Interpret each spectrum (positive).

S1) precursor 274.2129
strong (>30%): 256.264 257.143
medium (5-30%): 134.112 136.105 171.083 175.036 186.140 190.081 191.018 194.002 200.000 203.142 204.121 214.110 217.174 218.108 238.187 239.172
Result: Composition C16H29NNaO+; not identified further. Another ion of the same compound would help confirm this. Some main peaks are unassigned, so the spectrum may be mixed. tR 19.0 min.

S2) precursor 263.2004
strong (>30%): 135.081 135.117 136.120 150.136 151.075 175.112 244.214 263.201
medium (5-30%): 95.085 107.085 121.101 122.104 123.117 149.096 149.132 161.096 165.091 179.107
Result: Peaks explained: 175.112 C12H15O+, 165.091 C10H13O2+, 151.075 C9H11O2+, 149.096 C10H13O+, 135.117 C10H15+, 135.081 C9H11O+. Best ion formula, uncertain: C17H27O2+. Confidence 0.57. tR 19.1 min.
Structure candidates for C17H26O2 [M+H]+, most likely first: CC(C)=CCCC(C)=CCCC1(C)C2COC(=O)C21: 14%; CC(C)=CCCC(C)=CCCC1(C)OC(=O)C2CC21: 5%; 3-(Dodeca-1,11-dien-1-yl)-5-methylfuran-2(5H)-one, C=CCCCCCCCCC=CC1=CC(C)OC1=O: 4%; other: 77%

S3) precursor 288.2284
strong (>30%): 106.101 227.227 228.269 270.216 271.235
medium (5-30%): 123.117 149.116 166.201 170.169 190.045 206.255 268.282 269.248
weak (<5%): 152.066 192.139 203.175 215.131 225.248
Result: Composition C17H31NNaO+; not identified further. Another ion of the same compound would help confirm this. Some main peaks are unassigned, so the spectrum may be mixed. tR 18.9 min.

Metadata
Source: Homo sapiens
Mass spectrometer: LTQ Orbitrap Velos
Study design: Human Calu-3 2B4 lung cells were mock-treated or infected with MERS-CoV variants (icMERS, RFP-reporter, and deletion mutants delta16, delta35, delta4b) and sampled over a time course. Lipid extracts were analysed to study the host lipidome response to infection.
Time: 18 hours
Treatment: MERS-CoV delta4b mutant infection
Material: Calu-3 2B4 cells
Method: lipidomics, positive mode
Project: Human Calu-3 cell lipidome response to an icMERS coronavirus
